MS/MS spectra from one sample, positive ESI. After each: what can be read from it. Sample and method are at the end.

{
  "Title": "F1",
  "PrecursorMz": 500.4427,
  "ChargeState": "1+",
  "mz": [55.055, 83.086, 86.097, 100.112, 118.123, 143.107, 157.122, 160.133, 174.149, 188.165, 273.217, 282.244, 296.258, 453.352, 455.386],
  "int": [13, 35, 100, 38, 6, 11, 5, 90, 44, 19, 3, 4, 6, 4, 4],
  "assignment": ["C4H7+", "C6H11+", "C5H12N+", "C6H14N+", "C6H16NO+", "C8H15O2+", "C9H17O2+", "C8H18NO2+", "C9H20NO2+", "C10H22NO2+", "", "", "C18H34NO2+", "", ""]
}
Best ion formula, uncertain: C28H58N3O4+. Another ion of the same compound would help confirm this. (p = 0.54). Retention 704 s.

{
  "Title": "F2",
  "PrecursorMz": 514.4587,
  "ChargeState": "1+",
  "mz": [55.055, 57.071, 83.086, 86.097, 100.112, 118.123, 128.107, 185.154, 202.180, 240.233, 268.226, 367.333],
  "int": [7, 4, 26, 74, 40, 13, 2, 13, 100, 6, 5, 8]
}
Low-mass fragments fit 118.123 C6H16NO+, 100.112 C6H14N+, 86.097 C5H12N+, 83.086 C6H11+. Possible markers: 86.097 (leucine or isoleucine immonium). Candidate ion formulas, none certain: C29H60N3O4+ (score 0.14, explains 81%). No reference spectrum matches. Retention 708 s.

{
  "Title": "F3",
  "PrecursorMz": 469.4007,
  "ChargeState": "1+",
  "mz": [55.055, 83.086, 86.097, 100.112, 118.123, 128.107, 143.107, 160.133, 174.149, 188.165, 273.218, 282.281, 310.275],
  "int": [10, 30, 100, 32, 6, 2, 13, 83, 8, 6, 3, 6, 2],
  "assignment": ["C4H7+", "C6H11+", "C5H12N+", "C6H14N+", "C6H16NO+", "", "C8H15O2+", "C8H18NO2+", "C9H20NO2+", "C10H22NO2+", "", "", ""]
}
C27H53N2O4+; most likely C27H52N2O4 as [M+H]+. No structure assigned. This scan alone may not settle the call. (p = 0.91). Retention 713 s.

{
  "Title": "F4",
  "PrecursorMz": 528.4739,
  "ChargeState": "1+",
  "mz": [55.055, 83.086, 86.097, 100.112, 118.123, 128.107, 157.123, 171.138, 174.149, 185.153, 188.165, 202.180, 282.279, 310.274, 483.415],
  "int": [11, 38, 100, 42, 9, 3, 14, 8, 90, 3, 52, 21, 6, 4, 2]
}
Low-mass fragments fit 174.149 C9H20NO2+, 171.138 C10H19O2+, 157.123 C9H17O2+, 118.123 C6H16NO+, 100.112 C6H14N+, 86.097 C5H12N+, 83.086 C6H11+, 55.055 C4H7+. Possible markers: 86.097 (leucine or isoleucine immonium). Candidate ion formulas, none certain: C30H62N3O4+ (score 0.22, explains 92%). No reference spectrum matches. Retention 722 s.

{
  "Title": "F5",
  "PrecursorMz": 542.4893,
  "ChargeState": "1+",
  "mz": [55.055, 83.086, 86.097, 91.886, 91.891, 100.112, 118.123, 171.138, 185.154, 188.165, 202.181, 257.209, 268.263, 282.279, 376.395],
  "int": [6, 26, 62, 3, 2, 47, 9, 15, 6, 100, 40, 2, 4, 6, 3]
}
Low-mass fragments fit 171.138 C10H19O2+, 118.123 C6H16NO+, 100.112 C6H14N+, 86.097 C5H12N+, 83.086 C6H11+, 55.055 C4H7+. Possible markers: 86.097 (leucine or isoleucine immonium). Candidate ion formulas, none certain: C31H64N3O4+ (score 0.31, explains 92%). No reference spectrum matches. Retention 730 s.

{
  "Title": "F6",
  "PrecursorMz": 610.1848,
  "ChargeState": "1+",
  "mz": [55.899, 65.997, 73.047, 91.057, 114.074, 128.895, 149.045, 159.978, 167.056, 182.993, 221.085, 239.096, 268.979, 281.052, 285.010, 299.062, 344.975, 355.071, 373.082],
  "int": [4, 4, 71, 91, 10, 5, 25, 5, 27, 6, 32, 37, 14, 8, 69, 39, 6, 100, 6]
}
Reads as siloxane background ion. (p = 0.95). Retention 746 s.

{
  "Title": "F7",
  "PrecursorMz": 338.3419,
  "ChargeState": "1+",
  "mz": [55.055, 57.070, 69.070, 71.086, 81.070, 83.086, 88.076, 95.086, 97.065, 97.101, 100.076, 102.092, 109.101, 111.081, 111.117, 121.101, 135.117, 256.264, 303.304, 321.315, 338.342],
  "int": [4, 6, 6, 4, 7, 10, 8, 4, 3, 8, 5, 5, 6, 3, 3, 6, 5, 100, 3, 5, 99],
  "assignment": ["C4H7+", "C4H9+", "C5H9+", "C5H11+", "C6H9+", "C6H11+", "C4H10NO+", "C7H11+", "", "C7H13+", "C5H10NO+", "C5H12NO+", "C8H13+", "", "", "C9H13+", "C10H15+", "C16H34NO+ loss of C6H10", "", "C22H41O+ loss of NH3", "C22H44NO+ precursor"]
}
C22H44NO+; most likely C22H43NO as [M+H]+. No structure assigned. (p = 0.71). Retention 757 s.
Candidates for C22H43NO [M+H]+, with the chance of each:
- N-cyclohexylhexadecanamide, CCCCCCCCCCCCCCCC(=O)NC1CCCCC1: 0.11
- none of these: 0.89

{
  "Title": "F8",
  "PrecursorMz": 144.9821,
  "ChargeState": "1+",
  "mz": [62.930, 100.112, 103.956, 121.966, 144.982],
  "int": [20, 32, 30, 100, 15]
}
Reads as inorganic or metal-containing ion. (p = 0.80). Retention 766 s.

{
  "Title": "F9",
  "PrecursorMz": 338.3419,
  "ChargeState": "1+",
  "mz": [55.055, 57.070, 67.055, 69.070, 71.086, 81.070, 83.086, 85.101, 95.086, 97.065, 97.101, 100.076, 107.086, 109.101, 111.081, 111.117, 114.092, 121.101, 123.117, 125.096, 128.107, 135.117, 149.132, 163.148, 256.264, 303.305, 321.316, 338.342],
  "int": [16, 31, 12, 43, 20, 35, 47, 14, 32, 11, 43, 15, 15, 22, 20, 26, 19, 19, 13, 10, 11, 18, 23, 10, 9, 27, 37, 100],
  "assignment": ["C4H7+", "C4H9+", "C5H7+", "C5H9+", "C5H11+", "C6H9+", "C6H11+", "C6H13+", "C7H11+", "C6H9O+", "C7H13+", "C5H10NO+", "C8H11+", "C8H13+", "C7H11O+", "C8H15+", "C6H12NO+", "C9H13+", "C9H15+", "C8H13O+", "C7H14NO+", "C10H15+", "C11H17+", "C12H19+", "C16H34NO+ loss of C6H10", "C22H39+ loss of H2O + NH3", "C22H41O+ loss of NH3", "C22H44NO+ precursor"]
}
C22H44NO+; most likely C22H43NO as [M+H]+. No structure assigned. Class: Fatty Acyls. (p = 0.94). Retention 772 s.

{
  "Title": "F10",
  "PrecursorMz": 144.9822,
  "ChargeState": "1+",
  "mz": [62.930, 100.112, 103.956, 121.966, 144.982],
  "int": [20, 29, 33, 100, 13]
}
Reads as inorganic or metal-containing ion. (p = 0.80). Retention 782 s.

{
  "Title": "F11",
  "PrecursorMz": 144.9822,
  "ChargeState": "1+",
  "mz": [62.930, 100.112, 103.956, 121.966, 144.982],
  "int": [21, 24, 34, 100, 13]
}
Reads as inorganic or metal-containing ion. (p = 0.80). Retention 793 s.

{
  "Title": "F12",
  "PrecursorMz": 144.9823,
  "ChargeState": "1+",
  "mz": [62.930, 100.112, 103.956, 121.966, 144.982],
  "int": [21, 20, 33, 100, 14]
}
Reads as inorganic or metal-containing ion. (p = 0.80). Retention 798 s.

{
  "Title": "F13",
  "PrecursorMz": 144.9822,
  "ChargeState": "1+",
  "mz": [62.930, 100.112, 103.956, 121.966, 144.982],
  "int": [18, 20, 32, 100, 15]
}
Reads as inorganic or metal-containing ion. (p = 0.80). Retention 803 s.

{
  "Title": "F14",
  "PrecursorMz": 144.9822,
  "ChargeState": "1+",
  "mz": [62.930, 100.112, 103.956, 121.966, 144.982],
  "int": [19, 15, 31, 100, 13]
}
Reads as inorganic or metal-containing ion. (p = 0.80). Retention 814 s.

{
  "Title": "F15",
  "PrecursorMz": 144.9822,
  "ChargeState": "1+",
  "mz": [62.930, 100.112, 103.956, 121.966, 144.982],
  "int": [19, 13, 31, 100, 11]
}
Reads as inorganic or metal-containing ion. (p = 0.80). Retention 821 s.

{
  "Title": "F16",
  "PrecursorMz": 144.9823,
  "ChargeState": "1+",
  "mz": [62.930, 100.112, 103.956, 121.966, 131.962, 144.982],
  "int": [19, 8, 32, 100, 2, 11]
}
Reads as inorganic or metal-containing ion. (p = 0.80). Retention 826 s.

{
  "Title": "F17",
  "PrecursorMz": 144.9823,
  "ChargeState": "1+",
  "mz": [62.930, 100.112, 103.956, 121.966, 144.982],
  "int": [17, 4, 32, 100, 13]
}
Reads as inorganic or metal-containing ion. (p = 0.80). Retention 831 s.

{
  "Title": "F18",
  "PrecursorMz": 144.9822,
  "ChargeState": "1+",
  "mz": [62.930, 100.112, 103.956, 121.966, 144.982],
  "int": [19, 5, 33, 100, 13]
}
Reads as inorganic or metal-containing ion. (p = 0.80). Retention 836 s.

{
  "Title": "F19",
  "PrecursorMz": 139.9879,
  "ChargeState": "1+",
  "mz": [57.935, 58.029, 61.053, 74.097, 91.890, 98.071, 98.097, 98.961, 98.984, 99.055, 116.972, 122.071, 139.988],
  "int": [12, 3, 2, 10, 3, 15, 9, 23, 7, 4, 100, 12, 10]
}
Reads as nickel adduct ion (NiC4H6N2+). (p = 0.60). Retention 837 s.

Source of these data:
Organism: Paenibacillus peoriae
Acquired on: Q Exactive
Treatment: inoculated with Paenibacillus
Extract: methanol-water 4:1
Time: 8 days
Method: C18 positive mode Q Exactive
Material: spent coffee grounds
Project: Paenibacillus in spent coffee grounds
Accession: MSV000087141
